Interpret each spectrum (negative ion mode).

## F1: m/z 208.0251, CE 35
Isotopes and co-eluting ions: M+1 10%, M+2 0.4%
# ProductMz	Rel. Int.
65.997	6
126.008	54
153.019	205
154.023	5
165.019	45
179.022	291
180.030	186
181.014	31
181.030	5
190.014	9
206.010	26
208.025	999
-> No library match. No confident formula. Mass differences fit HCN to 181.014, CO to 180.030, HNCO to 165.019. Retention 25.6 min.

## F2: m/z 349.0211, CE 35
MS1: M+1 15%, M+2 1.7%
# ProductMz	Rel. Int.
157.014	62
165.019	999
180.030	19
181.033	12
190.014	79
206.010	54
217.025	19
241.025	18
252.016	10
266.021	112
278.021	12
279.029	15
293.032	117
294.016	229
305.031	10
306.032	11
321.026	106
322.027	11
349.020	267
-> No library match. Tentative formulas, best first: C9H10N4O9P- 0.09. Mass differences fit CO to 321.026. Retention 25.7 min.

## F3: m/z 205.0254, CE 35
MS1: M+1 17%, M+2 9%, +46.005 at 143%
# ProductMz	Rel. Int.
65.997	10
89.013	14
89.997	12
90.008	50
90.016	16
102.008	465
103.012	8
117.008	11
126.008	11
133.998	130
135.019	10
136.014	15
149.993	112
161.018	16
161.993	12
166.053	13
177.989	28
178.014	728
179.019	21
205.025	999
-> The ion at 102.008 would be the monomer if this is a proton-bound dimer. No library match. Tentative formulas, best first: C9H5N2O4- 0.49. Mass differences fit HCN to 178.014. Retention 25.7 min.

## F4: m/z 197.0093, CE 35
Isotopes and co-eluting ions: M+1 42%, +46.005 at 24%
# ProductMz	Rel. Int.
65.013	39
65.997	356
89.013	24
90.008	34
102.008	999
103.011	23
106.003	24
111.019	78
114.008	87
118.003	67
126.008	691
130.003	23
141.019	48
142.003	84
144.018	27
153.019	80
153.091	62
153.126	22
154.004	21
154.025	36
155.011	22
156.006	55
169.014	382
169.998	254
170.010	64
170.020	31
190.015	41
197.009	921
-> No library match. No confident formula. Mass differences fit HCN to 169.998, CO to 169.014. Retention 25.9 min.

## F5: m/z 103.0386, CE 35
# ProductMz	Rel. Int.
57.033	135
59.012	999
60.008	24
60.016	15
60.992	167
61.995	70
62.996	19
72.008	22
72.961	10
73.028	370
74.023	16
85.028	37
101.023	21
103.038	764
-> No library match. No confident formula. Mass differences fit CH2O to 73.028, C3H6 to 60.992, CH2O2 to 57.033. Retention 26.2 min.

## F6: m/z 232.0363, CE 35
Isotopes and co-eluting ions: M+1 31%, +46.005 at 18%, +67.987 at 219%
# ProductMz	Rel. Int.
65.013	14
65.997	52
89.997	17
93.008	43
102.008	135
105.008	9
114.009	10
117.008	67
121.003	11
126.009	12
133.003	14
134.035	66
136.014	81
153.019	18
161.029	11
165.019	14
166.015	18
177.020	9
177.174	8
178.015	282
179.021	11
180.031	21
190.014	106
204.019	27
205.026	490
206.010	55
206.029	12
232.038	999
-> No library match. No confident formula. Mass differences fit HCN to 205.026. Retention 26.2 min.

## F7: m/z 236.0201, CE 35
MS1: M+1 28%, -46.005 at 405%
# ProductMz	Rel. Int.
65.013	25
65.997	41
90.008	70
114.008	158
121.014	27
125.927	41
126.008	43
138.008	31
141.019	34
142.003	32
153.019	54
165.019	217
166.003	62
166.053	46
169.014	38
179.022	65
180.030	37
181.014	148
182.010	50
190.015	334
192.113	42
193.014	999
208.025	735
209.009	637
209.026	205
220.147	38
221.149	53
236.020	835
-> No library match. No confident formula. Mass differences fit HCN to 209.009, CO to 208.025, HNCO to 193.014, CH2O2 to 190.015. Retention 26.2 min.

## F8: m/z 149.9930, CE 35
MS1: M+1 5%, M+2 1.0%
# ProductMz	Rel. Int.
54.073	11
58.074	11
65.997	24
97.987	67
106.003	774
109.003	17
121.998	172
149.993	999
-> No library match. No confident formula. Mass differences fit CO to 121.998, CO2 to 106.003. Retention 26.3 min.

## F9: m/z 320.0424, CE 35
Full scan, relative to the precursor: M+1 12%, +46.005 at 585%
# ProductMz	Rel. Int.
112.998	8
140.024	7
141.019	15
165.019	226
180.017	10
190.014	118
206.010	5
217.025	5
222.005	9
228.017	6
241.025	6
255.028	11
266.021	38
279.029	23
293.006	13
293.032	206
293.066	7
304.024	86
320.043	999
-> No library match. No confident formula. Mass differences fit HCN to 293.032. Retention 26.3 min.

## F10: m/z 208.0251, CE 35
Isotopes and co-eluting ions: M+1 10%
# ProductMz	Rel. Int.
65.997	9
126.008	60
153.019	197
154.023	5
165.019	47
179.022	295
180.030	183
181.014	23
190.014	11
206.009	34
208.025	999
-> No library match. No confident formula. Mass differences fit CO to 180.030, HNCO to 165.019. Retention 26.4 min.

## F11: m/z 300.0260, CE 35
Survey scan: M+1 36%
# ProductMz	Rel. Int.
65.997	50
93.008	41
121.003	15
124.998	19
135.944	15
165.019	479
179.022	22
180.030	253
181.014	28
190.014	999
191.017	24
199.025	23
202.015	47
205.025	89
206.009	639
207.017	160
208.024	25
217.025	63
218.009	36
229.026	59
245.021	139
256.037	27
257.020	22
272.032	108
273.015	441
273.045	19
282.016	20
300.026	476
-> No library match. No confident formula. Mass differences fit HCN to 273.015, CO to 272.032. Retention 26.6 min.

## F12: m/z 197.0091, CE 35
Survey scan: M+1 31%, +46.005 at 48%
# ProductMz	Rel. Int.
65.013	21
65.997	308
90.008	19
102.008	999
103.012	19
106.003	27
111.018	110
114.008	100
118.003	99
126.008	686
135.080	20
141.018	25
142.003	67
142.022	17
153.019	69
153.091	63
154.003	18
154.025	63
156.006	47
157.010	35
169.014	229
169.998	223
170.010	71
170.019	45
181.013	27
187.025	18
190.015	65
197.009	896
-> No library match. No confident formula. Mass differences fit HCN to 169.998, CO to 169.014. Retention 26.6 min.

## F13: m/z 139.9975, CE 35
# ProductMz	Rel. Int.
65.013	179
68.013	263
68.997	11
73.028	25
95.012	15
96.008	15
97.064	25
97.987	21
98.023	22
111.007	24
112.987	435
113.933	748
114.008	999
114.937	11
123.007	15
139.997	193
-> Likely magnesium adduct ion: MgC5H3NONa-. (p = 0.52). Retention 26.7 min.

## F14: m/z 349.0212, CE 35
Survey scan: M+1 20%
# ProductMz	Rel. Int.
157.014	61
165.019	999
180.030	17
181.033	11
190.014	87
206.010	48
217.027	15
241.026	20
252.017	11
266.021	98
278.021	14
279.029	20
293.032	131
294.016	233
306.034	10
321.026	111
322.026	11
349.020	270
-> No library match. Tentative formulas, best first: C9H10N4O9P- 0.08. Mass differences fit CO to 321.026. Retention 26.8 min.

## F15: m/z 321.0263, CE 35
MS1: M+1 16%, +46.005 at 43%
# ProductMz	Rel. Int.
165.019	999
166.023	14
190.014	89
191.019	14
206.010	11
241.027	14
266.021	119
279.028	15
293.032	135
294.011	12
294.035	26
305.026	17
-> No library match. Tentative formulas, best first: C8H10N4O8P- 0.12. Mass differences fit CO to 293.032. Retention 27.0 min.

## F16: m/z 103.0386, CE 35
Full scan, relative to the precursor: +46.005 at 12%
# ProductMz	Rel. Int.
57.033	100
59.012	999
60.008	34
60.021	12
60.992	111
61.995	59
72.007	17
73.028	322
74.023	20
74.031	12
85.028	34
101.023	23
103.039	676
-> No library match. No confident formula. Mass differences fit CH2O to 73.028, C3H6 to 60.992. Retention 27.1 min.

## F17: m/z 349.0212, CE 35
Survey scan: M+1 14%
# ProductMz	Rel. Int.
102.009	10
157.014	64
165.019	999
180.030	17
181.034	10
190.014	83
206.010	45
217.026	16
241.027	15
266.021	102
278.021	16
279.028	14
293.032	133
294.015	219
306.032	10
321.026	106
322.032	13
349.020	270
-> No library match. Tentative formulas, best first: C9H10N4O9P- 0.09. Mass differences fit CO to 321.026. Retention 27.2 min.

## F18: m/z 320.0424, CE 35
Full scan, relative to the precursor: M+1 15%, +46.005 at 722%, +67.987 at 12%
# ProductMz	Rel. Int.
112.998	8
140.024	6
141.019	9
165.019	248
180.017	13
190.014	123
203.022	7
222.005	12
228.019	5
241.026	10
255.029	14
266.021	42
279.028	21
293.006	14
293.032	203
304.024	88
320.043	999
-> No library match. No confident formula. Mass differences fit HCN to 293.032. Retention 27.4 min.

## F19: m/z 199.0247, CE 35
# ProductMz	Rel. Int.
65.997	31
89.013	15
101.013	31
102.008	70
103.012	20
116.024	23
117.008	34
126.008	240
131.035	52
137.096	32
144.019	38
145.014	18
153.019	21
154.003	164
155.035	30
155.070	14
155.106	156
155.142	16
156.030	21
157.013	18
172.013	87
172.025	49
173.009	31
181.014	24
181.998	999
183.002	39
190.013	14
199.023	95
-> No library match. No confident formula. Mass differences fit NH3 to 181.998. The spectrum may be mixed. Retention 27.7 min.

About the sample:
Sample metadata: blank or medium control
MassIVE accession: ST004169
